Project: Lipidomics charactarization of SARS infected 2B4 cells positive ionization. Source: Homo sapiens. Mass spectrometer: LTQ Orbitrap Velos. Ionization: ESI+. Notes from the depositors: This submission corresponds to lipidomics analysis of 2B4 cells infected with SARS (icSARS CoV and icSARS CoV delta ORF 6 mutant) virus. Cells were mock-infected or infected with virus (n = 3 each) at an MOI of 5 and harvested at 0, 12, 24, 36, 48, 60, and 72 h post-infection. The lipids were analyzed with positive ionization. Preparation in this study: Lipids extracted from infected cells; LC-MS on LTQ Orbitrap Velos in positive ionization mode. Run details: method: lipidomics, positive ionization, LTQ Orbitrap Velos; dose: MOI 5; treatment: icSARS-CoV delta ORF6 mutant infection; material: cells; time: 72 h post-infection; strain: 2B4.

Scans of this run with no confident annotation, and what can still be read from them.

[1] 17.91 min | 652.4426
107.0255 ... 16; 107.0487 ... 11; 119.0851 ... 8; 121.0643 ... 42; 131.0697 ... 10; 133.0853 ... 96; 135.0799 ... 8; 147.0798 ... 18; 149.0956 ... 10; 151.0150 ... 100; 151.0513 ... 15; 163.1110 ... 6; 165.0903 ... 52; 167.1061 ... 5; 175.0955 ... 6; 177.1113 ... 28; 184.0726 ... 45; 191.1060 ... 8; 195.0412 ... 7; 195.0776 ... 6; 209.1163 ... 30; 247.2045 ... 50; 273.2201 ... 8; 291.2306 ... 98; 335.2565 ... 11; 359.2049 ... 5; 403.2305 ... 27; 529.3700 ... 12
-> Low-mass fragments fit 163.1110 C11H15O+, 149.0956 C10H13O+, 135.0799 C9H11O+, 133.0853 C6H13O3+, 131.0697 C6H11O3+, 121.0643 C8H9O+, 119.0851 C9H11+, 107.0487 C7H7O+. Formula: undetermined. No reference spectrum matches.

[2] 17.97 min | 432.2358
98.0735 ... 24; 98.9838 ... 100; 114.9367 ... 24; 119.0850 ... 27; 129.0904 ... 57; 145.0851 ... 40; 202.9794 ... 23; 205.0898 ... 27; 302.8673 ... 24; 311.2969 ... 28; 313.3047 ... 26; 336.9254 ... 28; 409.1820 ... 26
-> Best ion formula, uncertain: C24H34NO6+. This scan alone may not settle the call.

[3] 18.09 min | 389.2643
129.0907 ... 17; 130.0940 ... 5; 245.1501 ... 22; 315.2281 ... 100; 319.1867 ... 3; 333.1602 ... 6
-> Low-mass fragments fit 129.0907 C7H13O2+. Ranked ion formulas (unconfirmed): C22H38NaO4+ 0.18. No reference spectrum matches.

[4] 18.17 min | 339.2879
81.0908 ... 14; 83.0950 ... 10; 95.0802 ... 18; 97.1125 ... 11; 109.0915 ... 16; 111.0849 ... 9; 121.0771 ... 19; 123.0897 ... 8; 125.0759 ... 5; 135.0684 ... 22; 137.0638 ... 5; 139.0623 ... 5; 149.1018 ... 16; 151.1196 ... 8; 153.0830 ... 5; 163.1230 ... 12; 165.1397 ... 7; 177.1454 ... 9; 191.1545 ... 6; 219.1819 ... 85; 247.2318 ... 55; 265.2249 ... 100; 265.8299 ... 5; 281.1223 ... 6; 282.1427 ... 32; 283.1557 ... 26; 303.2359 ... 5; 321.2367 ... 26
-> The ion is C21H39O3+. This scan alone may not settle the call. Much of the strong signal is not assigned to this ion.

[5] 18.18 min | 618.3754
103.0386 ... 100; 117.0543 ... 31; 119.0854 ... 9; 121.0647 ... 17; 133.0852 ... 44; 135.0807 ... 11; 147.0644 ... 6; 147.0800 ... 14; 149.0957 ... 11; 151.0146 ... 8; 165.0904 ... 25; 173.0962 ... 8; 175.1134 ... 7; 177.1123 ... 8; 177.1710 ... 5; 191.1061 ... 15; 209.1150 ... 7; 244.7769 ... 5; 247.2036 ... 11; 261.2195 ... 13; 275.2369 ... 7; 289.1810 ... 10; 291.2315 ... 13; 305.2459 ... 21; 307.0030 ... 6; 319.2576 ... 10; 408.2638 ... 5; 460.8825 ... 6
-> Low-mass fragments fit 149.0957 C10H13O+, 133.0852 C6H13O3+, 121.0647 C8H9O+, 119.0854 C9H11+, 117.0543 C5H9O3+, 103.0386 C4H7O3+. Formula: undetermined. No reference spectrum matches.

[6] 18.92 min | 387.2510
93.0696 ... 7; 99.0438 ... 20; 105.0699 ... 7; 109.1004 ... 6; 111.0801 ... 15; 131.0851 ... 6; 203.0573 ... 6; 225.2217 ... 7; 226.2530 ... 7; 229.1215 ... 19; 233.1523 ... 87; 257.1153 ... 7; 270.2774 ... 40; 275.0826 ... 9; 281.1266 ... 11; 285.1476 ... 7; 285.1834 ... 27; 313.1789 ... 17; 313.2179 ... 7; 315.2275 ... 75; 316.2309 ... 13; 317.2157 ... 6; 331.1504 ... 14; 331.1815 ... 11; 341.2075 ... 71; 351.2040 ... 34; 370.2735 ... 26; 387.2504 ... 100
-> Best ion formula, uncertain: C24H35O4+.

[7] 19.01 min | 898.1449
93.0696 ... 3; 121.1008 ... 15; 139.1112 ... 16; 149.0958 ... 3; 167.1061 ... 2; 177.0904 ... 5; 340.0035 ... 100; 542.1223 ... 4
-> Low-mass fragments fit 139.1112 C9H15O+, 121.1008 C9H13+. Formula: undetermined. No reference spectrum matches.

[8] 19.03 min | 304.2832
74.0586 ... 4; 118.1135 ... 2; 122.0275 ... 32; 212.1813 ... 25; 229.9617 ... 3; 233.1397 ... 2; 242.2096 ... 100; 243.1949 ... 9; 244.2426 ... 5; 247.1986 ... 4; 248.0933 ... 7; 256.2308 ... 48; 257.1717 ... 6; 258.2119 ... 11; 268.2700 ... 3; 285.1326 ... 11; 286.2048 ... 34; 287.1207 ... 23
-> Best ion formula, uncertain: C17H38NO3+. Much of the strong signal is not assigned to this ion.

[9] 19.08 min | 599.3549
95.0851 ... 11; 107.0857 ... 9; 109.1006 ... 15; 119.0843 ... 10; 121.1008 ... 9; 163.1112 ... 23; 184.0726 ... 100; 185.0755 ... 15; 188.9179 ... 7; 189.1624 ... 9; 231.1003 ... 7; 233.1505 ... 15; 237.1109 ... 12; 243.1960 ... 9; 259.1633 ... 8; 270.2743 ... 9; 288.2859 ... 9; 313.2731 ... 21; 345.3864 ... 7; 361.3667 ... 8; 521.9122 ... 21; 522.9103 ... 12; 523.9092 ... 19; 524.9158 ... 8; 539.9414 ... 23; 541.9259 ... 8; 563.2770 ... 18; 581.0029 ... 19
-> Low-mass fragments fit 163.1112 C11H15O+, 121.1008 C9H13+, 109.1006 C8H13+, 107.0857 C8H11+, 95.0851 C7H11+. Formula: undetermined. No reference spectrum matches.

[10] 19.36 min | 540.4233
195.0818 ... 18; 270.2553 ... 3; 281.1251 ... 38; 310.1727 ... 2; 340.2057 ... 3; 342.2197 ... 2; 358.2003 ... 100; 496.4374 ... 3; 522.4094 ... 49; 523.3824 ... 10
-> Best ion formula, uncertain: C31H58NO6+. This scan alone may not settle the call.

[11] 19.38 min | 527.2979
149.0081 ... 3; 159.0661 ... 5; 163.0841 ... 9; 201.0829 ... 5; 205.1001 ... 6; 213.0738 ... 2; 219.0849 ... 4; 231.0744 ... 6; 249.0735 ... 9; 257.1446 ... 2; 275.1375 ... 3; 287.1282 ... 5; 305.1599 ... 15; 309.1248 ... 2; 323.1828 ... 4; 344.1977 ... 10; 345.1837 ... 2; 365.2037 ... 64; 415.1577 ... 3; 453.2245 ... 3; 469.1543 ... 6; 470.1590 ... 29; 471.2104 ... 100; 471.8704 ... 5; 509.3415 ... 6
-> Best ion formula, uncertain: C31H43O7+. This scan alone may not settle the call. Much of the strong signal is not assigned to this ion.

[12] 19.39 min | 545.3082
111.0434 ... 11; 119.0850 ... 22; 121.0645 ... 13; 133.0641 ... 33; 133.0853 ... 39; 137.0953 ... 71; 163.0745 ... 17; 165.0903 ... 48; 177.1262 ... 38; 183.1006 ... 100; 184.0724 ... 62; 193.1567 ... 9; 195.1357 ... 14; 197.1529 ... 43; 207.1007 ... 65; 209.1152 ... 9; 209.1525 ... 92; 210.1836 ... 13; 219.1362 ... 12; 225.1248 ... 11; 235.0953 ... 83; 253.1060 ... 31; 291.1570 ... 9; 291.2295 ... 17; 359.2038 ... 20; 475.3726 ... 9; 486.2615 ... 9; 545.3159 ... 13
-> Low-mass fragments fit 137.0953 C9H13O+, 133.0853 C6H13O3+, 121.0645 C8H9O+, 119.0850 C9H11+, 111.0434 C6H7O2+. Formula: undetermined. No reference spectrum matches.

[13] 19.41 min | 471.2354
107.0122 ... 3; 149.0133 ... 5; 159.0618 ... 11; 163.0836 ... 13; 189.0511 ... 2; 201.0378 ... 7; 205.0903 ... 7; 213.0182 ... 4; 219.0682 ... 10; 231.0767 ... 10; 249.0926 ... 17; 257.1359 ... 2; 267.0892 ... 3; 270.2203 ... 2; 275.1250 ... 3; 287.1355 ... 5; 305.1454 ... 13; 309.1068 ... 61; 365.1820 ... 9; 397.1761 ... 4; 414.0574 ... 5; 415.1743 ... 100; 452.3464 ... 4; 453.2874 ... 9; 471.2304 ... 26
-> The ion is C27H35O7+. This scan alone may not settle the call.

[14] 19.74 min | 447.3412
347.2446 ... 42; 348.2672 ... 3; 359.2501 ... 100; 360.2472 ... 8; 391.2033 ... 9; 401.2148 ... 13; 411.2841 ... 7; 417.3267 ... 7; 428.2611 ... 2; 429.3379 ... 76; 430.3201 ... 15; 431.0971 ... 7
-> Best ion formula, uncertain: C26H48NaO4+. This scan alone may not settle the call.

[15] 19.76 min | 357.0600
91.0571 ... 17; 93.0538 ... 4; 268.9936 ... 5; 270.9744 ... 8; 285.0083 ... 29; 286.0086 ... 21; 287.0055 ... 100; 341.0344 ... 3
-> Reads as inorganic or metal-containing ion. This scan alone may not settle the call. Confidence 0.78.

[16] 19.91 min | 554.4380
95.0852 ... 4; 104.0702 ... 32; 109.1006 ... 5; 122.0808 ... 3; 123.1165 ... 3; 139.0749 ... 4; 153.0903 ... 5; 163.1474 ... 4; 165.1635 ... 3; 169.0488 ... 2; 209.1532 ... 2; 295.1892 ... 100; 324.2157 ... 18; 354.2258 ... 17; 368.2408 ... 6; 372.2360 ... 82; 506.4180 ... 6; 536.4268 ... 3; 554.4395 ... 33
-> Best ion formula, uncertain: C32H60NO6+. This scan alone may not settle the call. Confidence 0.81.
Annotated peaks: m/z 104.0702 C4H10NO2+ | m/z 109.1006 C8H13+ | m/z 153.0903 C9H13O2+ | m/z 295.1892 C17H27O4+ | m/z 324.2157 C18H30NO4+ | m/z 354.2258 C19H32NO5+ | m/z 368.2408 C20H34NO5+ | m/z 372.2360 C19H34NO6+ | m/z 506.4180 C31H56NO4+ (CH4O2 lost) | m/z 554.4395 C32H60NO6+ (precursor)

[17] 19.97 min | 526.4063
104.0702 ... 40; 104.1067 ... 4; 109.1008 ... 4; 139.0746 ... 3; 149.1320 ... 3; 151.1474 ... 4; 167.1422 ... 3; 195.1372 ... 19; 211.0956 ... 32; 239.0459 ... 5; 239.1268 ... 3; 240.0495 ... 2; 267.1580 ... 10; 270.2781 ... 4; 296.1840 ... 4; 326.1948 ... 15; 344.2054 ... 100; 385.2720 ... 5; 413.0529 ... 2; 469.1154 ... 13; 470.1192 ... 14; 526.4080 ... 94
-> Ranked ion formulas (unconfirmed): C30H56NO6+ 0.86. If right, neutral C30H55NO6, [M+H]+. If C30H56NO6+: fragment formulas: 344.2054 C17H30NO6+, 326.1948 C17H28NO5+, 270.2781 C17H36NO+, 267.1580 C15H23O4+, 211.0956 C11H15O4+, 195.1372 C12H19O2+, 109.1008 C8H13+, 104.0702 C4H10NO2+. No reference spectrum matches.

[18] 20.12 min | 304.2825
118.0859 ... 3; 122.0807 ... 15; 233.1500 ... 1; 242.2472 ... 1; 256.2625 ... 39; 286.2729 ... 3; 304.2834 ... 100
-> Tentatively N,N-bis(2-hydroxyethyl)tridecan-1-amine oxide, CCCCCCCCCCCCC[N+]([O-])(CCO)CCO or a related isomer (C17H37NO3, [M+H]+). Likely class: Organonitrogen compounds. Confidence 0.52.
Possible structures for C17H37NO3 [M+H]+ (probability): N,N-bis(2-hydroxyethyl)tridecan-1-amine oxide, CCCCCCCCCCCCC[N+]([O-])(CCO)CCO, p=39% | none of these, p=61%
Annotated peaks: m/z 118.0859 C5H12NO2+ | m/z 122.0807 C4H12NO3+ | m/z 256.2625 C16H34NO+ (CH4O2 lost) | m/z 286.2729 C17H36NO2+ (H2O lost) | m/z 304.2834 C17H38NO3+ (precursor)

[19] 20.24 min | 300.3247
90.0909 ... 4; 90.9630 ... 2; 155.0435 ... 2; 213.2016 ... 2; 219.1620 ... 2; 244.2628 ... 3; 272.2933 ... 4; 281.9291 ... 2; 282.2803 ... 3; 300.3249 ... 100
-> Best ion formula, uncertain: C19H42NO+. This scan alone may not settle the call.
